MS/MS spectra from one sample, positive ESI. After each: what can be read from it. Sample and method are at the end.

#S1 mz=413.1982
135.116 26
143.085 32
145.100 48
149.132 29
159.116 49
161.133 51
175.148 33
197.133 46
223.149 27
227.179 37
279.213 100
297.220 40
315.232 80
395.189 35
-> Low-mass fragments fit 159.116 C12H15+, 149.132 C11H17+, 143.085 C11H11+. No formula scored well. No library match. RT = 254 s

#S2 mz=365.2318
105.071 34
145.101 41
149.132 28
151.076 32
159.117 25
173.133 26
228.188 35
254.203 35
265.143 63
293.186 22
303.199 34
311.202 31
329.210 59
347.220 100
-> Mass differences fit 2 H2O to 329.210. Peaks explained: 329.210 C21H29O3+, 265.143 C15H21O4+, 145.101 C11H13+. Ion C21H33O5+, likely [M+H]+ of C21H32O5; structure open. RT = 265 s

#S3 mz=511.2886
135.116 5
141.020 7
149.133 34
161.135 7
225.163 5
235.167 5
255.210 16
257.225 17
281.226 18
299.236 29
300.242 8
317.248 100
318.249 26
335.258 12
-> Mass differences fit C6H8O6 to 335.258. Fragment formulas: 335.258 C21H35O3+, 317.248 C21H33O2+, 281.226 C21H29+, 257.225 C19H29+, 255.210 C19H27+, 149.133 C11H17+. Ion formula probably C27H43O9+. Confidence 0.80. RT = 266 s

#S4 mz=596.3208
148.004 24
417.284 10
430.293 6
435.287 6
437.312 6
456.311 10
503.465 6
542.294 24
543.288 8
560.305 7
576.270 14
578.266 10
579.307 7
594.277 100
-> Ion formula probably C29H51NNaO8S+. A better scan would help confirm this. RT = 270 s

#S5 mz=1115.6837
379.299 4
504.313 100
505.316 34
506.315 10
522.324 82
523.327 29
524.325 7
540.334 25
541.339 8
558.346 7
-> Assigned ions: 506.315 C25H48NO7S+, 504.313 C29H46NO4S+. Ion formula C58H103N2O14S2+; adduct and structure open. Some main peaks are unassigned, so the spectrum may be mixed. RT = 288 s

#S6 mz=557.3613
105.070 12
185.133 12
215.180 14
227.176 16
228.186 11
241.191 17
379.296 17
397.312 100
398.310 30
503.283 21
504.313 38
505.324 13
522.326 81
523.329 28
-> Main product ions: 522.326 C29H48NO5S+, 504.313 C29H46NO4S+, 379.296 C22H39N2O3+, 241.191 C13H25N2O2+. Ion C29H53N2O6S+, likely [M+NH4]+ of C29H49NO6S; structure open. Confidence 0.76. RT = 302 s

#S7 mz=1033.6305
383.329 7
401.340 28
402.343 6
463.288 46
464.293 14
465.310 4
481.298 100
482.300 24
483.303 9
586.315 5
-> Fragments: 481.298 C27H45O5S+, 463.288 C27H43O4S+, 401.340 C27H45O2+. Ion formula probably C54H97O14S2+. Confidence 0.83. RT = 315 s

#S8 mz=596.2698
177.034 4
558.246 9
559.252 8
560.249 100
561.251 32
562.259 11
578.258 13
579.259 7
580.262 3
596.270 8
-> Mass differences fit H2O to 578.258, 2 H2O to 560.249. No formula scored well. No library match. RT = 321 s

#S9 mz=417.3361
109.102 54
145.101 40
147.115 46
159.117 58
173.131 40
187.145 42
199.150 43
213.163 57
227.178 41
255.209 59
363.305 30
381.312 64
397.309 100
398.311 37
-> Mass differences fit 3 H2O to 363.305. Ion formula C27H45O3+; adduct and structure open. A better scan would help confirm this. RT = 341 s

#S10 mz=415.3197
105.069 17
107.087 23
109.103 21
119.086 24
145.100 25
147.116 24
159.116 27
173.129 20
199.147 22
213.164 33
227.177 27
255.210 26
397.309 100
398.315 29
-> Mass differences fit H2O to 397.309. Ion formula probably C27H43O3+. A better scan would help confirm this. RT = 343 s

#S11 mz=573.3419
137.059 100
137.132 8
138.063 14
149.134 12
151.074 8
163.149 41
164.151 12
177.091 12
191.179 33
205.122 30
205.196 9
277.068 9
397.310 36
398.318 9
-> Mass differences fit C6H8O6 to 397.310. Main product ions: 397.310 C27H41O2+, 205.122 C13H17O2+, 191.179 C14H23+, 137.059 C8H9O2+. Ion C33H49O8+, likely [M+H]+ of C33H48O8; structure open. Confidence 0.75. RT = 361 s

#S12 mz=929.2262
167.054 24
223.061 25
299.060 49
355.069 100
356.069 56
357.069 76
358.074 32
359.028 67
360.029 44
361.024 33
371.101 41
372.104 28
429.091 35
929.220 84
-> Reads as siloxane background ion. Confidence 0.95. RT = 580 s

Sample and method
Species named by the depositors: Chordata
Acquired on: maXis
Health: no disease reported
Extract: methanol (100%)
Method: C18 reverse phase, ESI positive, maXis Impact HD
Animal group: reptile
Material: feces (bile acid extract)
Dataset: TEST Bile Acids
